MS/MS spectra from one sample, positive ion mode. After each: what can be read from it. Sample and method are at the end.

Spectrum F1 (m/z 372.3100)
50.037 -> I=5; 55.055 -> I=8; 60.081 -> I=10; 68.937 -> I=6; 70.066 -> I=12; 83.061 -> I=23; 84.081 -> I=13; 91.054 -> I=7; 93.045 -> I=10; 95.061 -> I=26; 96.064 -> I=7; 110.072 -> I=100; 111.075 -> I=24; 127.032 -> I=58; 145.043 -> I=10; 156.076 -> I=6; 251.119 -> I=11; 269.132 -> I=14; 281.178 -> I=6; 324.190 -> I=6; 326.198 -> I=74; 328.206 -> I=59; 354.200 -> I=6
The ion is C21H42NO4+. A better scan would help confirm this. Retention 153 s.

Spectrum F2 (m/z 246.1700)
55.055 -> I=17 "C4H7+"; 59.031 -> I=13; 69.070 -> I=21 "C5H9+"; 71.995 -> I=12; 74.060 -> I=12 "C3H8NO+"; 81.071 -> I=17 "C6H9+"; 84.045 -> I=19 "C4H6NO+"; 84.081 -> I=63 "C5H10N+"; 85.028 -> I=16 "C4H5O2+"; 86.024 -> I=15 "C3H4NO2+"; 86.097 -> I=21 "C5H12N+"; 88.040 -> I=18 "C3H6NO2+"; 91.054 -> I=15 "C7H7+"; 105.070 -> I=13 "C8H9+"; 118.980 -> I=18; 124.086 -> I=17; 132.030 -> I=15 "C4H6NO4+"; 136.075 -> I=13; 153.091 -> I=15 "C9H13O2+ (loss of C3H11NO2)"; 183.158 -> I=14; 204.928 -> I=100; 228.123 -> I=21; 236.974 -> I=15
Tentative composition C12H24NO4+. A better scan would help confirm this. Retention 154 s.

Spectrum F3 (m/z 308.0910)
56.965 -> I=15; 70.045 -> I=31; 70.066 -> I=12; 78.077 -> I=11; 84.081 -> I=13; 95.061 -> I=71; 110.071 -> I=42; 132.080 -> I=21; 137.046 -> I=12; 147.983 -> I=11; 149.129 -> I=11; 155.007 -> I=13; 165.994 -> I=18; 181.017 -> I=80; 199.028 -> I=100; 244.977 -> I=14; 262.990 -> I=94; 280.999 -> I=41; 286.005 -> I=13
Likely metal adduct ion. Retention 155 s.

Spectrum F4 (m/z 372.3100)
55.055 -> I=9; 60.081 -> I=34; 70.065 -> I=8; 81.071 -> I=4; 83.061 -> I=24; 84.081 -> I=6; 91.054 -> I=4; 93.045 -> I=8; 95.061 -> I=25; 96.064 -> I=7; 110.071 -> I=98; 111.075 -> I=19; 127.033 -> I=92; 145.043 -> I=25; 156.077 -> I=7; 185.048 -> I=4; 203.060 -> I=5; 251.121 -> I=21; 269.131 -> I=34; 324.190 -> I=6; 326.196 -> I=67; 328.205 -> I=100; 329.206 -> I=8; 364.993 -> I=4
The ion is C21H42NO4+. A better scan would help confirm this. Much of the strong signal is not assigned to this ion. Retention 154 s.

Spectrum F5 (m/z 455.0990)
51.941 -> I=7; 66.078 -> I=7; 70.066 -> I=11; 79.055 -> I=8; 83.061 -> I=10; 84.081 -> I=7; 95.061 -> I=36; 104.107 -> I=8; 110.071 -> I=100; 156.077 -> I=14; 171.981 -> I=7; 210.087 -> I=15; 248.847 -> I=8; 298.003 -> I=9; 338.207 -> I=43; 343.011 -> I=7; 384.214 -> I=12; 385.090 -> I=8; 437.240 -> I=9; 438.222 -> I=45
Fragments with one fitting formula: 104.107 C5H14NO+, 95.061 C5H7N2+, 84.081 C5H10N+, 83.061 C4H7N2+, 79.055 C6H7+, 70.066 C4H8N+. No formula scored well. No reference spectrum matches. Retention 155 s.

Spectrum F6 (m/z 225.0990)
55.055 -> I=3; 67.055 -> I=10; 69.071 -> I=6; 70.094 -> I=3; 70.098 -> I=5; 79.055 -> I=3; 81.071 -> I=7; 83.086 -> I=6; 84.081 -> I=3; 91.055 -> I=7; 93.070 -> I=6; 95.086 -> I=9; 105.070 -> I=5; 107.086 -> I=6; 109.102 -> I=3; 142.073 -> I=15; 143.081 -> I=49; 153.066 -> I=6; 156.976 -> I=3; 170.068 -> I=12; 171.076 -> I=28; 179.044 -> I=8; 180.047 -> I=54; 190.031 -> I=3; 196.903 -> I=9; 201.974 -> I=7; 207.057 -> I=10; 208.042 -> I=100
Fragments with one fitting formula: 107.086 C8H11+, 105.070 C8H9+, 95.086 C7H11+, 93.070 C7H9+, 91.055 C7H7+, 83.086 C6H11+, 81.071 C6H9+, 69.071 C5H9+, 67.055 C5H7+. No formula scored well. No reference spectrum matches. Retention 152 s.

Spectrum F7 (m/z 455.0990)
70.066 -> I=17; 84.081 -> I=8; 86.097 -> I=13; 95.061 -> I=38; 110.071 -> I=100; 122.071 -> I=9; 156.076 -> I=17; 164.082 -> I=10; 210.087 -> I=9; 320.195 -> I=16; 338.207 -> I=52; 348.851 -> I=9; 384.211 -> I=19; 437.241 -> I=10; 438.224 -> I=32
Fragments with one fitting formula: 95.061 C5H7N2+, 86.097 C5H12N+, 84.081 C5H10N+, 70.066 C4H8N+. No formula scored well. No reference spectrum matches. Retention 153 s.

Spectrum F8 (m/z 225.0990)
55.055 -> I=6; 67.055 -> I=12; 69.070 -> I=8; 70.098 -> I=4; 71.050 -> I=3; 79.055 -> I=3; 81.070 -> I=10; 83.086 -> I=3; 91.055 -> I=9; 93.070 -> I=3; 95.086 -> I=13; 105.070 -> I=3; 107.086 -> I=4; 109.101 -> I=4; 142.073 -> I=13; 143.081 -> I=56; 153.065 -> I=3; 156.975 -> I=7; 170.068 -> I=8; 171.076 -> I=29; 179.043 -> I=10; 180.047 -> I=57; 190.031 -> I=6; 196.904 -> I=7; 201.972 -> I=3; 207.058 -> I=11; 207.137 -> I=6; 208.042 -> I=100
Fragments with one fitting formula: 95.086 C7H11+, 91.055 C7H7+, 81.070 C6H9+, 69.070 C5H9+, 67.055 C5H7+, 55.055 C4H7+. No formula scored well. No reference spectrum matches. Retention 155 s.

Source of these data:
Organism: Papio
Acquired on: Q Exactive
Preparation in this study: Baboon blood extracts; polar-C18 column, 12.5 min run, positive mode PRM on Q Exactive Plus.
Material: blood
Method: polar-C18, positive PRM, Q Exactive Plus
Project: Massive UTEP BB Pos PRM 04192019
